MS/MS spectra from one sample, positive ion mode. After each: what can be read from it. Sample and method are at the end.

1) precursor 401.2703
strong (>30%): 191.107 [C12H15O2+] 151.076 [C9H11O2+]
medium (5-30%): 401.276 205.122 [C13H17O2+] 177.091 [C11H13O2+]
weak (<5%): 383.259 263.201 219.138 203.107 189.091 177.127 165.091 149.133 137.060 135.116 123.117 123.081 123.045 109.102 107.086 95.086 81.071
[M+H]+ of C25H36O4; best candidate, uncertain: 11'-carboxy-gamma-tocotrienol, CC(=CCCC1(C)CCc2cc(O)c(C)c(C)c2O1)CCC=C(C)CCC(=O)O. (p = 0.58). Eluted at 581 s.
Possible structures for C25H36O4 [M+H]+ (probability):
58% 11'-carboxy-gamma-tocotrienol, CC(=CCCC1(C)CCc2cc(O)c(C)c(C)c2O1)CCC=C(C)CCC(=O)O
42% other

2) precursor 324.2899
strong (>30%): 324.290 [C20H38NO2+ precursor] 306.279 [C20H36NO+] 95.086 [C7H11+] 81.071 [C6H9+]
medium (5-30%): 307.263 [C20H35O2+] 263.237 [C18H31O+] 245.227 [C18H29+] 161.133 [C12H17+] 149.133 [C11H17+] 147.117 [C11H15+] 135.117 [C10H15+] 133.101 [C10H13+] 123.117 [C9H15+] 121.102 [C9H13+] 119.086 [C9H11+] 109.102 [C8H13+] 107.086 [C8H11+] 97.102 [C7H13+] 93.070 [C7H9+] 91.055 [C7H7+] 83.086 [C6H11+] 79.055 [C6H7+]
C20H38NO2+; most likely C20H37NO2 as [M+H]+. No structure assigned. (p = 0.97). Eluted at 585 s.

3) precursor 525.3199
strong (>30%): 353.305 [C22H41O3+]
medium (5-30%): 489.298 [C25H46O7P+] 155.011 [C3H8O5P+] 98.983 97.100 95.085 83.085 81.069
weak (<5%): 279.268 173.021 149.133 135.117 [C10H15+] 121.100 111.116 109.100 107.084 93.069
A weak lead: LPG 19:1, C25H49O9P, [M+H]+. (p = 0.60). Eluted at 595 s.

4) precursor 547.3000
strong (>30%): 547.300 [C25H49NaO9P+ precursor] 353.305 [C22H41O3+] 195.003 [C3H9NaO6P+] 176.993 [C3H7NaO5P+]
medium (5-30%): 529.292 [C25H47NaO8P+] 455.254 [C22H41NaO6P+] 343.223 269.040 95.086 [C7H11+] 83.086 [C6H11+]
weak (<5%): 519.159 488.279 473.264 393.299 [C22H42NaO4+] 135.117 121.102 115.037 109.101 107.086 97.102 93.070 81.071 [C6H9+]
A weak lead: LPG 19:1, C25H49O9P, [M+Na]+. (p = 0.55). Eluted at 595 s.

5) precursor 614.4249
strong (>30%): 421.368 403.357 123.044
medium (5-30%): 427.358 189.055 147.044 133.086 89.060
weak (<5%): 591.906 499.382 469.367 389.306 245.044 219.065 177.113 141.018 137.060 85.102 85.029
Small ions: 133.086 C6H13O3+, 123.044 C7H7O2+, 89.060 C4H9O2+. No confident formula. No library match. Eluted at 596 s.

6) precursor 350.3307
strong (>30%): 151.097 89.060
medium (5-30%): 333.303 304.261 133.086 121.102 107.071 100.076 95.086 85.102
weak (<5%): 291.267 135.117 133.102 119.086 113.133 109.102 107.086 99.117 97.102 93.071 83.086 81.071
Small ions: 133.086 C6H13O3+, 121.102 C9H13+, 107.071 C4H11O3+, 100.076 C5H10NO+, 95.086 C7H11+, 89.060 C4H9O2+, 85.102 C6H13+. No confident formula. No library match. Eluted at 598 s.

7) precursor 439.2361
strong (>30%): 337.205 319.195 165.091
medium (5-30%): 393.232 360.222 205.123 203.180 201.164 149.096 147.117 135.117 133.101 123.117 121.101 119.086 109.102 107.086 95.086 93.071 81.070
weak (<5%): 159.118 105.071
Losses from the precursor: CH2O2 to 393.232. Small ions: 149.096 C10H13O+, 147.117 C11H15+, 135.117 C10H15+, 133.101 C10H13+, 123.117 C9H15+, 121.101 C9H13+, 119.086 C9H11+, 109.102 C8H13+, 107.086 C8H11+, 95.086 C7H11+, 93.071 C7H9+, 81.070 C6H9+. Formula candidates: C23H36ClN2O4+ (100% of fragment height). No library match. Eluted at 599 s.

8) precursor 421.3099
strong (>30%): 165.091 [C10H13O2+]
medium (5-30%): 421.309 [C29H41O2+ precursor] 205.122 [C13H17O2+] 203.180 [C15H23+] 201.164 [C15H21+] 191.107 [C12H15O2+] 177.091 [C11H13O2+] 159.117 [C12H15+] 158.964 149.023 147.116 [C11H15+] 145.101 [C11H13+] 121.101 [C9H13+] 119.086 [C9H11+] 109.101 [C8H13+] 107.086 [C8H11+] 95.086 [C7H11+] 90.977 81.071 [C6H9+] 80.949
weak (<5%): 216.923 105.070 [C8H9+]
Tentative composition C29H41O2+. (p = 0.76). Eluted at 600 s.
Possible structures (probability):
19% CC(C)=CCCC(C)=CC=CC(C)=CC=CC1(C)CCc2c(C)c(O)c(C)c(C)c2O1 as [M+H]+
5% COc1cc(C)c(OC)c(CC=C(C)CC(O)C=C(C)CCC=C(C)C(O)CC=C(C)C)c1 as [M+H-2H2O]+ (in silico)
3% CC(=CCCC(C)=CCCC1(C)CCc2c(C)c(O)c(C)c(C)c2O1)CCC=C(CO)CO as [M+H-2H2O]+
73% other

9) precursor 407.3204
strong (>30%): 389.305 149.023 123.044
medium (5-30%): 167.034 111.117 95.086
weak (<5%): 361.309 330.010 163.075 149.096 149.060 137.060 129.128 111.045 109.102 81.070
Small ions: 123.044 C7H7O2+, 111.117 C8H15+, 95.086 C7H11+. No confident formula. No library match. Eluted at 604 s.

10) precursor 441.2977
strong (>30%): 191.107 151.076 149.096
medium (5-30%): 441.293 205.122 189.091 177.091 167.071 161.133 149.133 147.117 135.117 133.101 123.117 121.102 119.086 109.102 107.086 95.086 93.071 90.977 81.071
Small ions: 161.133 C12H17+, 149.133 C11H17+, 149.096 C10H13O+, 147.117 C11H15+, 135.117 C10H15+, 133.101 C10H13+, 123.117 C9H15+, 121.102 C9H13+, 119.086 C9H11+, 109.102 C8H13+, 107.086 C8H11+, 95.086 C7H11+, 93.071 C7H9+, 81.071 C6H9+. Formula candidates: C21H46O7P+ (96% of fragment height); C23H41N2O6+ (96% of fragment height); C26H42NaO4+ (96% of fragment height). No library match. Eluted at 605 s.

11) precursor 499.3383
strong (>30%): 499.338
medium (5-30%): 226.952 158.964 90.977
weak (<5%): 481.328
Tentative composition C29H48NaO5+. A better scan would help confirm this. Eluted at 616 s.

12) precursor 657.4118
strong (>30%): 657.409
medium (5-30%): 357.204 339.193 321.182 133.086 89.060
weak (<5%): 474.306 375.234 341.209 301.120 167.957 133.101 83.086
Small ions: 133.101 C10H13+, 133.086 C6H13O3+, 89.060 C4H9O2+, 83.086 C6H11+. No confident formula. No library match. Eluted at 623 s.

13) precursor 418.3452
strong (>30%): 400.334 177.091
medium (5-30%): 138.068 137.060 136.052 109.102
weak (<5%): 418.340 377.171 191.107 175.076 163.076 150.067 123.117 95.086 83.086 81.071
Small ions: 109.102 C8H13+. Formula candidates: C23H49NO3P+ (92% of fragment height). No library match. Eluted at 628 s.

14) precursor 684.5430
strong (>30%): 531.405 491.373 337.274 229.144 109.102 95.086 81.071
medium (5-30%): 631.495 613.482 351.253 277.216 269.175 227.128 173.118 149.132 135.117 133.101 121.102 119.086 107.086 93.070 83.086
Small ions: 173.118 C9H17O3+, 149.132 C11H17+, 135.117 C10H15+, 133.101 C10H13+, 121.102 C9H13+, 119.086 C9H11+, 109.102 C8H13+, 107.086 C8H11+, 95.086 C7H11+, 93.070 C7H9+, 83.086 C6H11+, 81.071 C6H9+. No confident formula. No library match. Eluted at 631 s.

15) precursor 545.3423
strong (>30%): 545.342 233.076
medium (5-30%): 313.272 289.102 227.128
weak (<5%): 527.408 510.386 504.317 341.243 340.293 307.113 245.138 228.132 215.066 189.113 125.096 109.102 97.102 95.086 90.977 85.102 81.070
Small ions: 125.096 C8H13O+, 109.102 C8H13+, 97.102 C7H13+, 95.086 C7H11+, 85.102 C6H13+, 81.070 C6H9+. No confident formula. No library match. Eluted at 633 s.

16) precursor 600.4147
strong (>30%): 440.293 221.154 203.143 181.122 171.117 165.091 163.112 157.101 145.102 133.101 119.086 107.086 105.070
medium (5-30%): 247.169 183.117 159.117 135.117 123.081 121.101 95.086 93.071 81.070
Ion formula C40H55O4+; adduct and structure open. Likely class: Prenol lipids. What was isolated is the M+1 isotope of that ion. (p = 0.91). Eluted at 639 s.

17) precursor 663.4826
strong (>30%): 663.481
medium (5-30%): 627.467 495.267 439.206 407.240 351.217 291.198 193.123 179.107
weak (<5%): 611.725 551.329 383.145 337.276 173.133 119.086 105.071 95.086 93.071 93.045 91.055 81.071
Small ions: 173.133 C13H17+, 119.086 C9H11+, 105.071 C8H9+, 95.086 C7H11+, 93.045 C5H5N2+. No confident formula. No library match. Eluted at 640 s.

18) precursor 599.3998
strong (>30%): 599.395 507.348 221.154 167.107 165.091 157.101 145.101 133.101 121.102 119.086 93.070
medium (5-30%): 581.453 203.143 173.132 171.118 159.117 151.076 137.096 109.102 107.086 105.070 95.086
Small ions: 171.118 C13H15+, 157.101 C12H13+, 145.101 C11H13+, 137.096 C9H13O+, 133.101 C10H13+, 121.102 C9H13+, 119.086 C9H11+, 109.102 C8H13+, 107.086 C8H11+, 105.070 C8H9+, 95.086 C7H11+, 93.070 C7H9+. No confident formula. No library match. Eluted at 644 s.

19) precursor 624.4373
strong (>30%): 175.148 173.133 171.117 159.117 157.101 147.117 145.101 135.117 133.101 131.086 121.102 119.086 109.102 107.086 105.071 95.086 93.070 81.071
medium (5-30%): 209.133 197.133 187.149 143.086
Small ions: 173.133 C13H17+, 171.117 C13H15+, 159.117 C12H15+, 157.101 C12H13+, 147.117 C11H15+, 145.101 C11H13+, 143.086 C11H11+, 135.117 C10H15+, 133.101 C10H13+, 131.086 C10H11+, 121.102 C9H13+, 119.086 C9H11+, 109.102 C8H13+, 107.086 C8H11+, 105.071 C8H9+, 95.086 C7H11+, 93.070 C7H9+, 81.071 C6H9+. Formula candidates: C37H58N3O5+ (100% of fragment height). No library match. Eluted at 648 s.

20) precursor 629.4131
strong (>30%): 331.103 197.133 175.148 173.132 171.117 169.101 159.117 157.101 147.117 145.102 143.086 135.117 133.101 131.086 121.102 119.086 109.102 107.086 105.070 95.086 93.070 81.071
Small ions: 173.132 C13H17+, 171.117 C13H15+, 169.101 C13H13+, 159.117 C12H15+, 157.101 C12H13+, 147.117 C11H15+, 145.102 C11H13+, 143.086 C11H11+, 135.117 C10H15+, 133.101 C10H13+, 131.086 C10H11+, 121.102 C9H13+, 119.086 C9H11+, 109.102 C8H13+, 107.086 C8H11+, 105.070 C8H9+, 95.086 C7H11+, 93.070 C7H9+, 81.071 C6H9+. No confident formula. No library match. Eluted at 650 s.

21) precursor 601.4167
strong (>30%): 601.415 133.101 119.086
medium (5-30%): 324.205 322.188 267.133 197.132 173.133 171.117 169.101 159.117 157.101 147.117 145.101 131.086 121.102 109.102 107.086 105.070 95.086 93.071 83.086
Small ions: 173.133 C13H17+, 169.101 C13H13+, 157.101 C12H13+, 147.117 C11H15+, 145.101 C11H13+, 133.101 C10H13+, 131.086 C10H11+, 121.102 C9H13+, 119.086 C9H11+, 109.102 C8H13+, 107.086 C8H11+, 105.070 C8H9+, 95.086 C7H11+, 93.071 C7H9+, 83.086 C6H11+. No confident formula. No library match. Eluted at 655 s.

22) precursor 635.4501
strong (>30%): 177.055 [C10H9O3+]
medium (5-30%): 617.440 145.101 [C11H13+] 145.029 [C9H5O2+] 119.086 [C9H11+]
weak (<5%): 285.196 186.056 173.133 159.117 143.085 135.117 [C10H15+] 133.101 [C10H13+] 131.086 121.101 117.034 109.102 107.086 [C8H11+] 105.070 [C8H9+] 95.086 93.070 90.977 81.070
Tentatively COc1cc(C=CC(=O)OCCCCCCCCCCCCCCCCCCCCCCCC(=O)OCC(O)CO)ccc1O or a related isomer (C37H62O8, [M+H]+). (p = 0.51). Eluted at 655 s.
Possible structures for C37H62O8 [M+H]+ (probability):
23% COc1cc(C=CC(=O)OCCCCCCCCCCCCCCCCCCCCCCCC(=O)OCC(O)CO)ccc1O
3% COc1cc(C=CC(=O)OCC(O)COC(=O)CCCCCCCCCCCCCCCCCCCCCCCO)ccc1O (in silico)
74% other

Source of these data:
Source: Mus musculus
Mass spectrometer: Q Exactive
Run details: health: healthy; extract: methanol-water (4:1); method: C18 reverse phase, positive ESI, Q Exactive; material: feces
Dataset: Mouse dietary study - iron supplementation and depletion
Keywords: Dietary study, iron, metals
Repository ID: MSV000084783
